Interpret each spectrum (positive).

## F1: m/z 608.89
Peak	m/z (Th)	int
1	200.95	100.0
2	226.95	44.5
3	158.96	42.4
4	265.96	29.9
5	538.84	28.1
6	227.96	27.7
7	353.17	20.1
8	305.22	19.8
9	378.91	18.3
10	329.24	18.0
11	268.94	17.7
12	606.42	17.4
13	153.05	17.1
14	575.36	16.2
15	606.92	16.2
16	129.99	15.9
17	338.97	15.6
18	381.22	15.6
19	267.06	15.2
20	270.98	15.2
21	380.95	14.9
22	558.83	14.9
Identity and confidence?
Likely inorganic or metal-containing ion. Retention 10.6 min.

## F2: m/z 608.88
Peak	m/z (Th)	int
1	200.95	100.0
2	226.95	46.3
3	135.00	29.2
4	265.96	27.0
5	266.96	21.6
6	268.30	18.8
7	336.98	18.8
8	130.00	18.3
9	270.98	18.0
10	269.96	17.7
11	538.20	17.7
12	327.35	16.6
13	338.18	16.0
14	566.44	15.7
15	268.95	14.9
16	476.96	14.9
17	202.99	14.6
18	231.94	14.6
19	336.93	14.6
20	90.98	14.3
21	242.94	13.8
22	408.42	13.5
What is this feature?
Likely inorganic or metal-containing ion. Retention 10.7 min.

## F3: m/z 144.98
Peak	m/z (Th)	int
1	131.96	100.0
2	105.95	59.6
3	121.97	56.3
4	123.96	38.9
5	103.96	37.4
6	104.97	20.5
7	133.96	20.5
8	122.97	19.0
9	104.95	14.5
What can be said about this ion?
Likely inorganic or metal-containing ion. Retention 10.7 min.

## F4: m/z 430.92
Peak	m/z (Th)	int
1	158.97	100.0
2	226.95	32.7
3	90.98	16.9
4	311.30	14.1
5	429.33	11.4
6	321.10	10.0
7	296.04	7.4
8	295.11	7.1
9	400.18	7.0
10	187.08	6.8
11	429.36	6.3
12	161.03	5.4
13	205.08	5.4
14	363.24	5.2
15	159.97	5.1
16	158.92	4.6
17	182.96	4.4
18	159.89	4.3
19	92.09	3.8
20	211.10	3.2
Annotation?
Likely inorganic or metal-containing ion. Retention 10.9 min.

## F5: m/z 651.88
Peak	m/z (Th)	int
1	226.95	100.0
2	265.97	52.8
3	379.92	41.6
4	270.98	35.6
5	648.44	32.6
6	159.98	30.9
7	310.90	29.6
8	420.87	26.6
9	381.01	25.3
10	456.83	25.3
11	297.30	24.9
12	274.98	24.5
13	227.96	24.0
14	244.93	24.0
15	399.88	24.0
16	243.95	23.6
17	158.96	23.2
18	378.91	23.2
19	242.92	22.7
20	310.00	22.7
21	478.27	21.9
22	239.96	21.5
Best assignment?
Likely inorganic or metal-containing ion. Retention 11.0 min.

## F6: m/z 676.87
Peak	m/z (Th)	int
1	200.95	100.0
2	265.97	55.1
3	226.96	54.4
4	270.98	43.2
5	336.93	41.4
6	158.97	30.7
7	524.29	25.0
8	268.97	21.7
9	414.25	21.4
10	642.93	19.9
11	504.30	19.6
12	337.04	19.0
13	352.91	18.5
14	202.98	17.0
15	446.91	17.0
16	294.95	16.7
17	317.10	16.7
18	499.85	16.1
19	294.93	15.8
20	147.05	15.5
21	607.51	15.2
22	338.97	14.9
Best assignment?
Likely inorganic or metal-containing ion. Retention 11.0 min.

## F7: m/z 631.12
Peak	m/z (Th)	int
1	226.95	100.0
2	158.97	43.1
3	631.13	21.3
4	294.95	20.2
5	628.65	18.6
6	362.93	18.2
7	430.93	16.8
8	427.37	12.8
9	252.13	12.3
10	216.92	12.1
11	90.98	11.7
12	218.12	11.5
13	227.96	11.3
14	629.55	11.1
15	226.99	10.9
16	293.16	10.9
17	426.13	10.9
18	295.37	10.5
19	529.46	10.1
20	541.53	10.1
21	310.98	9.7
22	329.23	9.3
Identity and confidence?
Likely inorganic or metal-containing ion. Retention 11.1 min.

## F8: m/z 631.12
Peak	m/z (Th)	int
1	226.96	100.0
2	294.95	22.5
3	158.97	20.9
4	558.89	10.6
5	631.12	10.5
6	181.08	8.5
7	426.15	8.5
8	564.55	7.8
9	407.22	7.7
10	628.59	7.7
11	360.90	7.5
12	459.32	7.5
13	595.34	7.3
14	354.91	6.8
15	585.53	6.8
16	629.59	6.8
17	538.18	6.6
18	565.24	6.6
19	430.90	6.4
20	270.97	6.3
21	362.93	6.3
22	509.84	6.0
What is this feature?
Likely inorganic or metal-containing ion. Retention 11.1 min.

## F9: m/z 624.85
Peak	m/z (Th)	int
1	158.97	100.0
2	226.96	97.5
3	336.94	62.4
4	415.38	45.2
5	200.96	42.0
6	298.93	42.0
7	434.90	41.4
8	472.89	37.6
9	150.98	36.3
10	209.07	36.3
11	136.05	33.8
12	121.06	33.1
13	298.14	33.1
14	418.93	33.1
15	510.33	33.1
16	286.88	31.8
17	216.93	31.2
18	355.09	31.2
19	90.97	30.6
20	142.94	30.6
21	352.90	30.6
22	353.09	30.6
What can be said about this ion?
Likely inorganic or metal-containing ion. Retention 11.1 min.

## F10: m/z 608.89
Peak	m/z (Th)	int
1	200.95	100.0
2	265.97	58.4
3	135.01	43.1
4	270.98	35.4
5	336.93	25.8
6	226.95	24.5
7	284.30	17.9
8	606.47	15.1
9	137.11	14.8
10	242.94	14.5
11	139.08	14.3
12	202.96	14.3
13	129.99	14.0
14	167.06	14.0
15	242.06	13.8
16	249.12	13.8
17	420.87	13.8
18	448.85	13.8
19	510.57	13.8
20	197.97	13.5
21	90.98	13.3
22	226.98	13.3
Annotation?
Likely inorganic or metal-containing ion. Retention 11.2 min.

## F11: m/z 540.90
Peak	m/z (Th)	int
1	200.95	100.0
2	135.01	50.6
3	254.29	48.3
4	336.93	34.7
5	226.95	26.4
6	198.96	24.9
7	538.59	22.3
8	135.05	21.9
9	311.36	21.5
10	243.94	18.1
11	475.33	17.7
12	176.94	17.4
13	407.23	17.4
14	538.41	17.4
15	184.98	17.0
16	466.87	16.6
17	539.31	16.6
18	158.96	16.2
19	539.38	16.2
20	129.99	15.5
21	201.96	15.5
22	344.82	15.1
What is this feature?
Likely inorganic or metal-containing ion. Retention 11.2 min.

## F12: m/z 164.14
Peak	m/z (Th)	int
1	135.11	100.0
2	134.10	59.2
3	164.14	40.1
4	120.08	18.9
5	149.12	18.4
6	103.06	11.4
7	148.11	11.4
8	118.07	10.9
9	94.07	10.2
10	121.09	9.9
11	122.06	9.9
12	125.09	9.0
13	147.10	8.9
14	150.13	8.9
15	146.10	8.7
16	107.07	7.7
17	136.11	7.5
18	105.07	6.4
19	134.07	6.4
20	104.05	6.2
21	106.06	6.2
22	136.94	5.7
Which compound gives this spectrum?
Best ion formula, uncertain: C11H18N+. A better scan would help confirm this. Retention 11.3 min.

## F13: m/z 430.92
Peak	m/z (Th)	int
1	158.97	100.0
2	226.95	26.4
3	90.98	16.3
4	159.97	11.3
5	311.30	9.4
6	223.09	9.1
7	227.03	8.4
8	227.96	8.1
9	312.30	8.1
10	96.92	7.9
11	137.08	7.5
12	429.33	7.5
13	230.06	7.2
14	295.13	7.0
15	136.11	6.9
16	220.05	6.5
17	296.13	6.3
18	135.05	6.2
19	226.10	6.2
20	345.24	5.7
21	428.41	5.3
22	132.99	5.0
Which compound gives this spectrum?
Likely inorganic or metal-containing ion. Retention 11.4 min.

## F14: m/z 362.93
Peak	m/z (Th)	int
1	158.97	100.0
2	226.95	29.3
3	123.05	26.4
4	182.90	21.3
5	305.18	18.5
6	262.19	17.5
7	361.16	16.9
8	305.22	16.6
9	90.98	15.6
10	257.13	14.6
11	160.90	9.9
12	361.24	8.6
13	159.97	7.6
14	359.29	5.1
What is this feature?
Likely inorganic or metal-containing ion. A better scan would help confirm this. Retention 11.5 min.

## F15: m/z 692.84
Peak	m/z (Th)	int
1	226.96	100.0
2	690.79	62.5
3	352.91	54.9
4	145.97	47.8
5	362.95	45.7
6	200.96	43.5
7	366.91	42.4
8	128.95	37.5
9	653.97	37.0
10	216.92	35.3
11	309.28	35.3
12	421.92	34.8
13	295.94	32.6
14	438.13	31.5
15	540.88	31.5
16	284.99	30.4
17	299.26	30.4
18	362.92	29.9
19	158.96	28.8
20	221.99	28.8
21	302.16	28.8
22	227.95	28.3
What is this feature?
Likely inorganic or metal-containing ion. Retention 11.5 min.

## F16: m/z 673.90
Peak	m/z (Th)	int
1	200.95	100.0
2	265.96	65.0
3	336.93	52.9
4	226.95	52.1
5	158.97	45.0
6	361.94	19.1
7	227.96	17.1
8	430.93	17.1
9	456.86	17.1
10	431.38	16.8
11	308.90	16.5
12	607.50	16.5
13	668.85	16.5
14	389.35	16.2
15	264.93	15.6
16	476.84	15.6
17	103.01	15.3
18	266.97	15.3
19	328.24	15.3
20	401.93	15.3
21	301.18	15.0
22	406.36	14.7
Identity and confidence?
Likely inorganic or metal-containing ion. Retention 11.5 min.

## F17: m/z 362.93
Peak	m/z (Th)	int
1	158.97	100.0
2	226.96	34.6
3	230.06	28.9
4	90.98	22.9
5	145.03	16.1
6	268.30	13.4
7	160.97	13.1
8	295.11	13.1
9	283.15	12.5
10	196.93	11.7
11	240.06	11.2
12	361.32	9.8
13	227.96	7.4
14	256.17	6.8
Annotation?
Likely inorganic or metal-containing ion. A better scan would help confirm this. Retention 11.6 min.

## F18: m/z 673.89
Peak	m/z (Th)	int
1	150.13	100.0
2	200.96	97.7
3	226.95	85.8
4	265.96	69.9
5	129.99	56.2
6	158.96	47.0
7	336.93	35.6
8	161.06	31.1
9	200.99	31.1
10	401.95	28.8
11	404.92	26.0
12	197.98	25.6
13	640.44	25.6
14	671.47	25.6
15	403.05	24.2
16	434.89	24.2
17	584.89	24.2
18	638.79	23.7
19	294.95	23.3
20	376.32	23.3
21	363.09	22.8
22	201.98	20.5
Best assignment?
Likely inorganic or metal-containing ion. Retention 11.6 min.

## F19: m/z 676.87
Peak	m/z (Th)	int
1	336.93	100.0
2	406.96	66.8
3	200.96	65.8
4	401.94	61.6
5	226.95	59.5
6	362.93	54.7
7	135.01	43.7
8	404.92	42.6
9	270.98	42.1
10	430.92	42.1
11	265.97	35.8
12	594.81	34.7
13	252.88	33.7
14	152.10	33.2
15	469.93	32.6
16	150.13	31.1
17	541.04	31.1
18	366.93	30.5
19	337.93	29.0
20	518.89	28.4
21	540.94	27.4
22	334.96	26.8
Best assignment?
Likely inorganic or metal-containing ion. Retention 11.6 min.

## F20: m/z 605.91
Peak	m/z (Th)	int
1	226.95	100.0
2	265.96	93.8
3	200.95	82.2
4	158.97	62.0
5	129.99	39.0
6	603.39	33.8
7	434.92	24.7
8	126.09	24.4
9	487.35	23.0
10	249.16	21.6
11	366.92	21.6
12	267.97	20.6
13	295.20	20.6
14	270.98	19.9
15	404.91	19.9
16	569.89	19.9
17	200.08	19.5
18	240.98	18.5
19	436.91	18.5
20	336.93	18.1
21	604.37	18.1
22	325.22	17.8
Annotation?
Likely inorganic or metal-containing ion. Retention 11.6 min.

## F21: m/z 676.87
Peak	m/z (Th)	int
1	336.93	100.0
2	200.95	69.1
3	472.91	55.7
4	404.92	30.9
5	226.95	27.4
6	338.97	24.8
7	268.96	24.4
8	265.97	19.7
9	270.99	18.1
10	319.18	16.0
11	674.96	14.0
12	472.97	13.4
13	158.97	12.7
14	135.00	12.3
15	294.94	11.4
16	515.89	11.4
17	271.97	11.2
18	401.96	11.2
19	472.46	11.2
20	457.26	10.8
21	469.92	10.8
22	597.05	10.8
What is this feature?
Likely inorganic or metal-containing ion. Retention 11.6 min.

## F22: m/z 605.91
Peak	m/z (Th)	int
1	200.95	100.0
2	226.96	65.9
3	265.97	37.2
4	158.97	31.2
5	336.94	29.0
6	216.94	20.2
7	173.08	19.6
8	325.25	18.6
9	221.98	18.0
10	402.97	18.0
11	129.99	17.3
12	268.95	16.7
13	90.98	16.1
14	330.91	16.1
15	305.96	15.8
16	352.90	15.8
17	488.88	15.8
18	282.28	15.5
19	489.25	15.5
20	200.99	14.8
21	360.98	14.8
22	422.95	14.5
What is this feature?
Likely inorganic or metal-containing ion. Retention 11.7 min.
